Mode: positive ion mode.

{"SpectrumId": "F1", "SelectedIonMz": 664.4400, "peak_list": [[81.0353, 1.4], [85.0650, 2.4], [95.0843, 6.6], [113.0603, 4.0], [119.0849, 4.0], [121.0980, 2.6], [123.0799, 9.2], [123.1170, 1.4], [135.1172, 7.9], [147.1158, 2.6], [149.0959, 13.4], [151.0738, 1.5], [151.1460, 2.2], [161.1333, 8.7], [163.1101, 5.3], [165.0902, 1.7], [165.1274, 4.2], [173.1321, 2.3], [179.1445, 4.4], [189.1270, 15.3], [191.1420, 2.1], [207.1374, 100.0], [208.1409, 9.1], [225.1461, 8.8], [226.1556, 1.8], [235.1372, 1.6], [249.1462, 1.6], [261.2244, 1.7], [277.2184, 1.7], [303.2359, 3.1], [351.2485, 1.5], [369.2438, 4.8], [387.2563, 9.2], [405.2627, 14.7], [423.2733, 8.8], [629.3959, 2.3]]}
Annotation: C37H62NO9+; most likely C37H58O9 as [M+NH4]+. No structure assigned. Observed at 8.8 min.
Peaks: 95.0843 C7H11+; 119.0849 C9H11+; 123.0799 C8H11O+; 149.0959 C10H13O+; 165.1274 C11H17O+; 189.1270 C13H17O+; 207.1374 C13H19O2+; 405.2627 C24H37O5+; 423.2733 C24H39O6+

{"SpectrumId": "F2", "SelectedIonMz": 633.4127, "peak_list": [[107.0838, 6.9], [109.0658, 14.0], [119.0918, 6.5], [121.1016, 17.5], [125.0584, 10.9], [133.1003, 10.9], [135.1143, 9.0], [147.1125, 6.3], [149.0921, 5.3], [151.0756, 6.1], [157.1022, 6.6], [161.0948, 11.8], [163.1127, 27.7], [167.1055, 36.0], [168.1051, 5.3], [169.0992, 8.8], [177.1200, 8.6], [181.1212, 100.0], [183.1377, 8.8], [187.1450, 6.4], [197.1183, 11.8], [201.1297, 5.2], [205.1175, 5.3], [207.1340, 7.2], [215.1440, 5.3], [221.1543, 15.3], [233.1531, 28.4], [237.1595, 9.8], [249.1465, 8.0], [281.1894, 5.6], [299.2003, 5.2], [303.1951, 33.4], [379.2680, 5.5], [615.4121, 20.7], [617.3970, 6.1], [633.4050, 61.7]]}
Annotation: No formula scored well. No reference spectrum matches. Observed at 8.8 min.

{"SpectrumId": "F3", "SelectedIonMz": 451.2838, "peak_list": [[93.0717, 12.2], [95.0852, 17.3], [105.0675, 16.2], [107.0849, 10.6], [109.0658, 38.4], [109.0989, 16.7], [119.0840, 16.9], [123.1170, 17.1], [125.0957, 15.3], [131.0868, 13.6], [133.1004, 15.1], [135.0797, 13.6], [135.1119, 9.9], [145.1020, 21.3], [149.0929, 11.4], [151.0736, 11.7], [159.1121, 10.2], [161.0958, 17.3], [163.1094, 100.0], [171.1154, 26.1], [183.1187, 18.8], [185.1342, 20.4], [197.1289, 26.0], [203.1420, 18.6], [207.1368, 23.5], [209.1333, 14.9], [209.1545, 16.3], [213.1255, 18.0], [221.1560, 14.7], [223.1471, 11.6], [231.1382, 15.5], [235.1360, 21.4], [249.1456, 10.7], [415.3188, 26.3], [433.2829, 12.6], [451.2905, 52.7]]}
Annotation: Low-mass fragments fit 171.1154 C13H15+, 125.0957 C8H13O+, 107.0849 C8H11+, 95.0852 C7H11+. No formula scored well. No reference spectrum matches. Observed at 8.8 min.

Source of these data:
Source given for the study: eudicotyledons
Mass spectrometer: Maxis II q-TOF
Preparation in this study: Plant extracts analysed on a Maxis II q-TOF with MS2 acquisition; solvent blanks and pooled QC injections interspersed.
Data set: Various plant parts
Tags: Euphorbia, LC-MS
